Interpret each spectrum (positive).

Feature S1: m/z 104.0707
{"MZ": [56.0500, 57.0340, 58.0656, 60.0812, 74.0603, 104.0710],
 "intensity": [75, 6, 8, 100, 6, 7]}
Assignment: Ion C4H10NO2+, likely [M+H]+ of C4H9NO2; structure open. (p = 0.88). Retention 15 s.
Peak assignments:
  56.0500 C3H6N+ (CH4O2 lost)
  57.0340 C3H5O+ (CH5NO lost)
  58.0656 C3H8N+ (CH2O2 lost)
  60.0812 C3H10N+ (CO2 lost)
  74.0603 C3H8NO+ (CH2O lost)
  104.0710 precursor

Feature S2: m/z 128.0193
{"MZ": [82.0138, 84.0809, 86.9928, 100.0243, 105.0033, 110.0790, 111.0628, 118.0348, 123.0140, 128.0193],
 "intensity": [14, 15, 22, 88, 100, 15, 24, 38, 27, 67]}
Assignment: Reads as magnesium adduct ion (MgC3H6NO3+). (p = 0.73). Retention 15 s.

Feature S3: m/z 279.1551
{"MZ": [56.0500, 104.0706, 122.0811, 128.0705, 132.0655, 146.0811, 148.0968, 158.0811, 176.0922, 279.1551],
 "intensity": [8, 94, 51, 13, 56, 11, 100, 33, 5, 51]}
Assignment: Ion C11H23N2O6+, likely [M+H]+ of C11H22N2O6; structure open. (p = 0.76). Retention 16 s.
Peak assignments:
  56.0500 C3H6N+
  104.0706 C4H10NO2+ (C7H13NO4 lost)
  122.0811 C4H12NO3+ (C7H11NO3 lost)
  128.0705 C6H10NO2+ (C5H13NO4 lost)
  132.0655 C5H10NO3+ (C6H13NO3 lost)
  146.0811 C6H12NO3+ (C5H11NO3 lost)
  148.0968 C6H14NO3+ (C5H9NO3 lost)
  158.0811 C7H12NO3+ (C4H11NO3 lost)
  176.0922 C7H14NO4+ (C4H9NO2 lost)
  279.1551 precursor

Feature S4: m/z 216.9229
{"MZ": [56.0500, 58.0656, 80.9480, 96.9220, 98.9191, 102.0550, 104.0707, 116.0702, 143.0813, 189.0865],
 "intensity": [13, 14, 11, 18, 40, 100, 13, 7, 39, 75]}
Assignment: Reads as salt cluster ion (C2O2ClF3Na3+). A better scan would help confirm this. (p = 0.95). Retention 17 s.

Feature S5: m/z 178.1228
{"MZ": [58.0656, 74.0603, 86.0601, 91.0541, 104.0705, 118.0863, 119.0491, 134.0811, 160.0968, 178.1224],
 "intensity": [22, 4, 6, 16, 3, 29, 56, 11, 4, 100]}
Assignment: [M]+ of C11H16NO, probably trimethyl(phenacyl)azanium, C[N+](C)(C)CC(=O)c1ccccc1. (p = 0.72). Retention 17 s.
Structure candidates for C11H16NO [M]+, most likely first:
  0.72 trimethyl(phenacyl)azanium, C[N+](C)(C)CC(=O)c1ccccc1
  0.28 none of these
Peak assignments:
  58.0656 C3H8N+ dimethyliminium
  74.0603 C3H8NO+ (C8H8 lost)
  86.0601 C4H8NO+ (C7H8 lost)
  91.0541 C7H7+ (C4H9NO lost)
  119.0491 C8H7O+ (C3H9N lost)
  178.1224 precursor

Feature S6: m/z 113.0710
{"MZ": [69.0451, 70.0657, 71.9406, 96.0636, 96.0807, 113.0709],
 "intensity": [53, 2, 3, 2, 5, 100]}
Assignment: [M+H]+ of C5H8N2O, probably OCCn1ccnc1. (p = 0.75). Retention 18 s.
Structure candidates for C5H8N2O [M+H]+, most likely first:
  0.75 OCCn1ccnc1
  0.25 none of these
Peak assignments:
  69.0451 C3H5N2+ (C2H4O lost)
  113.0709 precursor

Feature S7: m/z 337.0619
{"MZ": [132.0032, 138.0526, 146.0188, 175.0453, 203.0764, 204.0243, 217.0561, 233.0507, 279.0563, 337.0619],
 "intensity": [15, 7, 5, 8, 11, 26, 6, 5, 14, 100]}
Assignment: Tentative formulas, best first: C16H14N2NaO3S+ 0.09. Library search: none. Retention 19 s.

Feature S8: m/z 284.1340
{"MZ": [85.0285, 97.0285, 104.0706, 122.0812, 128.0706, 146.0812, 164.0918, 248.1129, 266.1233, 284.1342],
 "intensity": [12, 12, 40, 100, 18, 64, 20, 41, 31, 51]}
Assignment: Likely O=CC(NCC(O)C(O)CO)C(O)C(O)C(O)CO or a close isomer (C10H21NO8, [M+H]+). (p = 0.79). Retention 20 s.
Structure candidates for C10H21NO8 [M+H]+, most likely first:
  0.13 O=CC(NCC(O)C(O)CO)C(O)C(O)C(O)CO
  0.06 O=C(CNC(CO)(CO)CO)C(O)C(O)C(O)CO (in silico)
  0.81 none of these
Peak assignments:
  85.0285 C4H5O2+ (C6H17NO6 lost)
  97.0285 C5H5O2+ (C5H17NO6 lost)
  104.0706 C4H10NO2+ (C6H12O6 lost)
  122.0812 C4H12NO3+ (C6H10O5 lost)
  128.0706 C6H10NO2+ (C4H12O6 lost)
  146.0812 C6H12NO3+ (C4H10O5 lost)
  164.0918 C6H14NO4+ (C4H8O4 lost)
  248.1129 C10H18NO6+ (2 H2O lost)
  266.1233 C10H20NO7+ (H2O lost)
  284.1342 precursor

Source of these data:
Source given for the study: environmental samples
Instrument: Q Exactive
Study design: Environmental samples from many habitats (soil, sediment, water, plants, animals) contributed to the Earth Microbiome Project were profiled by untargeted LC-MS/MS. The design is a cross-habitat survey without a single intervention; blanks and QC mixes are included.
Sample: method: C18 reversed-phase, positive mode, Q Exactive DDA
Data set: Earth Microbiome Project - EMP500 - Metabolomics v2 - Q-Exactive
